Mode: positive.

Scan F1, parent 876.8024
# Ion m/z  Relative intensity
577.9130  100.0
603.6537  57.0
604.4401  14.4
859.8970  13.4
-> Ion formula probably C55H106NO6+. Much of the strong signal is not assigned to this ion. tR 1678 s.

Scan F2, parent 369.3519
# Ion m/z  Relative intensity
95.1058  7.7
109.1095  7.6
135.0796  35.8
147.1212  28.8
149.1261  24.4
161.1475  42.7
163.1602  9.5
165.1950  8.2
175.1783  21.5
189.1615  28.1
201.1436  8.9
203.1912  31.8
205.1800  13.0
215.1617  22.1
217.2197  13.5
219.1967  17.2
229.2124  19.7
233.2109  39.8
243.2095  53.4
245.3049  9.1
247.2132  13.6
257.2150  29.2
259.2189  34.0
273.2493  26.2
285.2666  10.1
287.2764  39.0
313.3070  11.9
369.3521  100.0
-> Ion formula probably C27H45+. A better scan would help confirm this. Much of the strong signal is not assigned to this ion. tR 1683 s.

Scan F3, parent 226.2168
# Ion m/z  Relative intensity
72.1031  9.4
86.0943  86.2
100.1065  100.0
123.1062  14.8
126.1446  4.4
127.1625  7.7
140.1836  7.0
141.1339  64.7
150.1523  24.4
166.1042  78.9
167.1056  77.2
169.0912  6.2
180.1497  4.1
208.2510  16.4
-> Ion formula probably C14H28NO+. A better scan would help confirm this. tR 1684 s.

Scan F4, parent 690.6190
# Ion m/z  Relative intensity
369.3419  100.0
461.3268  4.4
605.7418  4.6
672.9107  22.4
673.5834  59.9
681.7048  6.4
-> Ion formula probably C47H80NO2+. tR 1686 s.

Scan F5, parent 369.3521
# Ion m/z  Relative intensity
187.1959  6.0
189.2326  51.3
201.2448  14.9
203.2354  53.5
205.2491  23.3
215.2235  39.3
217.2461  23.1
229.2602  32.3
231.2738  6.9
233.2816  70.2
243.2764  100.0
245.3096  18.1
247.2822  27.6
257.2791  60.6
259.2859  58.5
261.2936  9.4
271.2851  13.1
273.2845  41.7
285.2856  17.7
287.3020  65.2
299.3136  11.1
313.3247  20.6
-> Composition C27H45+; not identified further. A better scan would help confirm this. Much of the strong signal is not assigned to this ion. tR 1693 s.

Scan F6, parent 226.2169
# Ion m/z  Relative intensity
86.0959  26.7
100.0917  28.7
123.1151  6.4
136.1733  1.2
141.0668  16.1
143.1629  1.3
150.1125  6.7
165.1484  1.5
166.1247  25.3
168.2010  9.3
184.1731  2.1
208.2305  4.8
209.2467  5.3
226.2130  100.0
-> Unassigned. tR 1693 s.

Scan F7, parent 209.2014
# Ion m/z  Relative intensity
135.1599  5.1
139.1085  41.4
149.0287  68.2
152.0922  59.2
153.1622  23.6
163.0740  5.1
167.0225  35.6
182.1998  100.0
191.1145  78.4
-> Composition C13H25N2+; not identified further. A better scan would help confirm this. tR 1697 s.

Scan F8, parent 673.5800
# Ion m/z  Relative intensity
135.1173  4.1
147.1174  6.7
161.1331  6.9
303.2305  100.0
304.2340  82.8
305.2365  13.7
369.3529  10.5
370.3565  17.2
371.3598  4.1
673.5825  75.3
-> Small ions: 161.1331 C12H17+, 147.1174 C11H15+. tR 1699 s.

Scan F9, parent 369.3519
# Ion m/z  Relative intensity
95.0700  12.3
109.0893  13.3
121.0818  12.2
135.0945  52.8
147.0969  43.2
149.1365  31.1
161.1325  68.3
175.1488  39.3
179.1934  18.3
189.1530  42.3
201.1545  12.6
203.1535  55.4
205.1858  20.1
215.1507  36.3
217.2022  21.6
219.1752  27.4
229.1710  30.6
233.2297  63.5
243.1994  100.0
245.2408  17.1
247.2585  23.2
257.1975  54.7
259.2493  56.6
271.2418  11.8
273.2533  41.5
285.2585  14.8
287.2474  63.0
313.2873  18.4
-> Small ions: 161.1325 C12H17+. tR 1701 s.

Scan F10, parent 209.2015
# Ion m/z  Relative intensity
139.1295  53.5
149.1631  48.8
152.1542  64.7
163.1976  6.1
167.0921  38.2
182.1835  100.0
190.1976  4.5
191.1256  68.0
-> Composition C13H25N2+; not identified further. A better scan would help confirm this. tR 1706 s.

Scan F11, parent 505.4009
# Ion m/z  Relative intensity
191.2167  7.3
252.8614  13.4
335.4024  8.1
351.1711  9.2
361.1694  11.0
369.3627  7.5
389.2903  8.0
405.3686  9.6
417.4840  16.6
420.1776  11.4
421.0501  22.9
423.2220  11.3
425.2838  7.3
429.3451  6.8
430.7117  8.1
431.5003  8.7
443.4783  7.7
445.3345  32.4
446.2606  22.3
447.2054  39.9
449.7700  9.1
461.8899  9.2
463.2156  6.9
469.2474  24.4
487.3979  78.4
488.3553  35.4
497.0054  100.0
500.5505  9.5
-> Ion formula probably C30H53N2O4+. A better scan would help confirm this. tR 1708 s.

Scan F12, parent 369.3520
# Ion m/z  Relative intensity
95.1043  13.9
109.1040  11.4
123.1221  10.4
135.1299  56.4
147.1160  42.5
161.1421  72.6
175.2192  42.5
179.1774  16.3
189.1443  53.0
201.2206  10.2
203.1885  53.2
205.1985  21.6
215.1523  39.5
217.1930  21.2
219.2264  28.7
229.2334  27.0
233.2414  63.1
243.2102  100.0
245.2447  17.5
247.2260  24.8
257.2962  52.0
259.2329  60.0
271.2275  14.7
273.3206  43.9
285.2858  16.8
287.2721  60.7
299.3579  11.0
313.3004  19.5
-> Ion formula probably C27H45+. Much of the strong signal is not assigned to this ion. tR 1711 s.

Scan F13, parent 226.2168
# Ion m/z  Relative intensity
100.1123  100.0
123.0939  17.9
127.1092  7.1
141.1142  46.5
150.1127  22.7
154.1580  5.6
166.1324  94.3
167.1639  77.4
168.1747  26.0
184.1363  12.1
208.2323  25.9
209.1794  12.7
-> Ion formula probably C14H28NO+. tR 1712 s.

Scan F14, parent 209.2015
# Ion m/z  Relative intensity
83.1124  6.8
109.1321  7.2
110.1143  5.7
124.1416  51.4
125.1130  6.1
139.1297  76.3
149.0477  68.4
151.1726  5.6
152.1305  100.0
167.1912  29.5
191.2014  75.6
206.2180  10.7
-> Ion formula probably C13H25N2+. tR 1715 s.

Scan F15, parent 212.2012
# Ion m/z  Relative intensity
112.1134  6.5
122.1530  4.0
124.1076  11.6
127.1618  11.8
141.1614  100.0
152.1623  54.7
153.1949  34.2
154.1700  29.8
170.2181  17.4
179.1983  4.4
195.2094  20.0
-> Ion formula probably C13H26NO+. A better scan would help confirm this. tR 1728 s.

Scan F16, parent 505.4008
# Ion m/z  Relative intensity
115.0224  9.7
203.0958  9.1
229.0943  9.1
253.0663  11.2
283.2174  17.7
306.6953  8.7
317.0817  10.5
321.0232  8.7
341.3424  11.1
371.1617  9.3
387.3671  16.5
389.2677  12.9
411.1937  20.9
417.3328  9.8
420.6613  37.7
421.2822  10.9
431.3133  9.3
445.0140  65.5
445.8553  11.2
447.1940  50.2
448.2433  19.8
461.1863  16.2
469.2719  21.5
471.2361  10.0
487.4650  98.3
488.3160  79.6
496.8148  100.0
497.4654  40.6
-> Ion formula probably C30H53N2O4+. A better scan would help confirm this. tR 1732 s.

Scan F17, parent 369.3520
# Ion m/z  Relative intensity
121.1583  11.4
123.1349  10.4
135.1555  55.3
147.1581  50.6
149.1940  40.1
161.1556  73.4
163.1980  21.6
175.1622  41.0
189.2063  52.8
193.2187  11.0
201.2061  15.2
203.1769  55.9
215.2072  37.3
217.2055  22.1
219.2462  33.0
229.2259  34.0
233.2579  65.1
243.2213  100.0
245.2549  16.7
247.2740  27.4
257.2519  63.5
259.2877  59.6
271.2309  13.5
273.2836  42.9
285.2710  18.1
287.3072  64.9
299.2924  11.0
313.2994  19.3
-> Composition C27H45+; not identified further. A better scan would help confirm this. Much of the strong signal is not assigned to this ion. tR 1735 s.

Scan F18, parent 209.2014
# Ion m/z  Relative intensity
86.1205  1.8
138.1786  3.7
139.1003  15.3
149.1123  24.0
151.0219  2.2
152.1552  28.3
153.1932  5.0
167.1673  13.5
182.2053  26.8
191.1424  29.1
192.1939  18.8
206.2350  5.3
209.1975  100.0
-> Composition C13H25N2+; not identified further. A better scan would help confirm this. tR 1742 s.

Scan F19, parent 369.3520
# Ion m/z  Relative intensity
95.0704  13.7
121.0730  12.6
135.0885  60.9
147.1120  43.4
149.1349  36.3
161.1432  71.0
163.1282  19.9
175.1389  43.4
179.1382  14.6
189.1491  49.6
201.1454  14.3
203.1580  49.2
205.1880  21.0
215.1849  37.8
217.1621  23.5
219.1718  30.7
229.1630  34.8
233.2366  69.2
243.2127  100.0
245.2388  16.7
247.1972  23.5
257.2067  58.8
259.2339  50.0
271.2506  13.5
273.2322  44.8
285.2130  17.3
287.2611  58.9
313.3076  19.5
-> Ion formula probably C27H45+. A better scan would help confirm this. Much of the strong signal is not assigned to this ion. tR 1744 s.

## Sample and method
MS platform: LTQ Velos ETD
Sample: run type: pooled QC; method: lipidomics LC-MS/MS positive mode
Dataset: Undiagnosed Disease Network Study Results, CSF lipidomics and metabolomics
